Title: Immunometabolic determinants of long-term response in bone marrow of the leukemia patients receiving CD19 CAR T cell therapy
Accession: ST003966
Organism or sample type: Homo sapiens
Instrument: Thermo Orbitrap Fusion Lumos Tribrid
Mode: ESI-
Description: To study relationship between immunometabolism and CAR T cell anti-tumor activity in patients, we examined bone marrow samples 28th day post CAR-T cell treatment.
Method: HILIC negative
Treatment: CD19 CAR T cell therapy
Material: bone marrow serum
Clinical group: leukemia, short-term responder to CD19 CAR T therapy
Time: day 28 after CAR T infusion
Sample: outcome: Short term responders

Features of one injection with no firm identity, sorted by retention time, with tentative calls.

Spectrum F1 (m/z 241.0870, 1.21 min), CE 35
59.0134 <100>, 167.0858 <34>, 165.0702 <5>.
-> [M-H]- of C15H14O3, probably 2-benzhydryloxyacetic acid, O=C(O)COC(c1ccccc1)c1ccccc1.
Annotated peaks: 167.0858 = C13H11- loss of C2H2O3; 165.0702 = C13H9- loss of C2H4O3; 59.0134 = C2H3O2- acetate or sugar cross-ring ion
Possible structures for C15H14O3 [M-H]- (probability): 2-benzhydryloxyacetic acid, O=C(O)COC(c1ccccc1)c1ccccc1: 78%; other: 22%

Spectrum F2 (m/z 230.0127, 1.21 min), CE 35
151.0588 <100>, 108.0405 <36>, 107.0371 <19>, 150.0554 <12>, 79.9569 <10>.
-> Ion formula C8H8NO5S-; adduct and structure open. Much of the strong signal is not assigned to this ion.

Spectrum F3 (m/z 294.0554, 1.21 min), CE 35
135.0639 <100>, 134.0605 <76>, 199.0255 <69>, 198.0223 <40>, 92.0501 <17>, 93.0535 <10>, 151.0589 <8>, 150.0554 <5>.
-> Ion formula C12H12N3O4S-; adduct and structure open.
Annotated peaks: 198.0223 = C8H8NO3S- loss of C4H4N2O; 150.0554 = C8H8NO2-; 134.0605 = C8H8NO-; 92.0501 = C6H6N-

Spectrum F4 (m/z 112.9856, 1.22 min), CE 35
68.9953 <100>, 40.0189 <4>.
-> Tentatively Trifluoroacetic acid, O=C(O)C(F)(F)F or a related isomer (C2HF3O2, [M-H]-). Likely class: Carboxylic acids and derivatives.
Annotated peaks: 68.9953 = CF3- loss of CO2
Possible structures for C2HF3O2 [M-H]- (probability): Trifluoroacetic acid, O=C(O)C(F)(F)F: 49%; other: 51%

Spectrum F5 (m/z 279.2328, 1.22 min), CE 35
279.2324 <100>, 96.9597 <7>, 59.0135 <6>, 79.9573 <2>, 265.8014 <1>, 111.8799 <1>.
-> Ion formula C18H31O2-; adduct and structure open. A better scan would help confirm this.

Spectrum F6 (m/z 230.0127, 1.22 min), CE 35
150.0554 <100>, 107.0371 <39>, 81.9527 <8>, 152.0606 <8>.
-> Likely Paracetamol sulfate, CC(=O)Nc1ccc(OS(=O)(=O)O)cc1 or a close isomer (C8H9NO5S, [M-H]-).
Annotated peaks: 150.0554 = C8H8NO2- loss of SO3; 107.0371 = C6H5NO-•
Possible structures for C8H9NO5S [M-H]- (probability): Paracetamol sulfate, CC(=O)Nc1ccc(OS(=O)(=O)O)cc1: 46%; other: 54%

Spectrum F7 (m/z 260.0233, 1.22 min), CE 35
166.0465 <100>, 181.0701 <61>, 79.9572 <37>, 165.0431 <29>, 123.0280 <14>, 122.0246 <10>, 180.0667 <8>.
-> Likely formula C9H11NO6S ([M-H]-, ion C9H10NO6S-). Much of the strong signal is not assigned to this ion.

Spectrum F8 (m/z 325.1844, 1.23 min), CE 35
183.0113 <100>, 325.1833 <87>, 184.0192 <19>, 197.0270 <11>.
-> Tentatively 4-dodecan-6-ylbenzenesulfonic acid, CCCCCCC(CCCCC)c1ccc(S(=O)(=O)O)cc1 or a related isomer (C18H30O3S, [M-H]-).
Annotated peaks: 325.1833 = C18H29O3S- (precursor); 197.0270 = C9H9O3S-; 184.0192 = C8H8O3S-•; 183.0113 = C8H7O3S-
Possible structures for C18H30O3S [M-H]- (probability): 4-dodecan-3-ylbenzenesulfonic acid, CCCCCCCCCC(CC)c1ccc(S(=O)(=O)O)cc1: 30%; 4-dodecan-2-ylbenzenesulfonic acid, CCCCCCCCCCC(C)c1ccc(S(=O)(=O)O)cc1: 9%; 4-dodecan-6-ylbenzenesulfonic acid, CCCCCCC(CCCCC)c1ccc(S(=O)(=O)O)cc1: 3%; 4-(4,6,8-trimethylnonan-3-yl)benzenesulfonic acid, CCC(c1ccc(S(=O)(=O)O)cc1)C(C)CC(C)CC(C)C: 3%; other: 55%

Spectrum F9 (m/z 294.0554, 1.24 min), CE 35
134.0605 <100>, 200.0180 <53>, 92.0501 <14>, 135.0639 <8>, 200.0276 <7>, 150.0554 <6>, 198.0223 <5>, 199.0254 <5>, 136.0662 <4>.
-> Tentatively Acetyl-sulfamethoxazole, CC(=O)Nc1ccc(S(=O)(=O)Nc2cc(C)on2)cc1 (C12H13N3O4S, [M-H]-).
Annotated peaks: 200.0276 = C10H6N3S- loss of C2H6O4; 198.0223 = C8H8NO3S- loss of C4H4N2O; 150.0554 = C8H8NO2-; 134.0605 = C8H8NO-; 92.0501 = C6H6N-
Possible structures for C12H13N3O4S [M-H]- (probability): Acetyl-sulfamethoxazole, CC(=O)Nc1ccc(S(=O)(=O)Nc2cc(C)on2)cc1: 56%; other: 44%

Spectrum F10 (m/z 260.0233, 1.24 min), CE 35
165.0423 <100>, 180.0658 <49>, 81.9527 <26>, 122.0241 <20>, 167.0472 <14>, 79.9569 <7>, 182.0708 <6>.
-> Tentatively (4-acetamido-2-methoxyphenyl) hydrogen sulfate, COc1cc(NC(C)=O)ccc1OS(=O)(=O)O or a related isomer (C9H11NO6S, [M-H]-).
Annotated peaks: 180.0658 = C9H10NO3- loss of SO3; 165.0423 = C8H7NO3-•; 122.0241 = C6H4NO2-
Possible structures for C9H11NO6S [M-H]- (probability): (4-acetamido-2-methoxyphenyl) hydrogen sulfate, COc1cc(NC(C)=O)ccc1OS(=O)(=O)O: 19%; other: 81%

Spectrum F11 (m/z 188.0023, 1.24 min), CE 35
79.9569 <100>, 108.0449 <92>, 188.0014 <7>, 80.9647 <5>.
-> Likely formula C6H7NO4S ([M-H]-, ion C6H6NO4S-). A better scan would help confirm this.
Annotated peaks: 188.0014 = C6H6NO4S- (precursor); 108.0449 = C6H6NO- loss of SO3; 80.9647 = HO3S-
Possible structures for C6H7NO4S [M-H]- (probability): 2-Aminophenyl sulfate, Nc1ccccc1OS(=O)(=O)O: 8%; 2-aminophenol-4-sulfonic acid, Nc1cc(S(=O)(=O)O)ccc1O: 5%; other: 87%

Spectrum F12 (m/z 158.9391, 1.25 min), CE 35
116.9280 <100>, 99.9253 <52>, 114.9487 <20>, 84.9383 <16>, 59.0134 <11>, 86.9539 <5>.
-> Likely inorganic or metal-containing ion.

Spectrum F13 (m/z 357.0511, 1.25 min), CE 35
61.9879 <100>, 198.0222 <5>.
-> Best ion formula, uncertain: C12H13N4O7S-.
Annotated peaks: 198.0222 = C8H8NO3S-

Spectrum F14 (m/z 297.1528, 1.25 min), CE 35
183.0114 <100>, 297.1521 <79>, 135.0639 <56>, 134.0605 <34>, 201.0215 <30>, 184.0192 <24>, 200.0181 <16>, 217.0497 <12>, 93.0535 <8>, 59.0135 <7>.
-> Ion formula C16H25O3S-; adduct and structure open. A better scan would help confirm this. The spectrum may be mixed.

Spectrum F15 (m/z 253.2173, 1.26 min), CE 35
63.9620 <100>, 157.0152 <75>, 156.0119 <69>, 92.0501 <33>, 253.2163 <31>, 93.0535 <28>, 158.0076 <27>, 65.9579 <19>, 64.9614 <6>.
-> Ion formula C16H29O2-; adduct and structure open. Much of the strong signal is not assigned to this ion. The spectrum may be mixed.
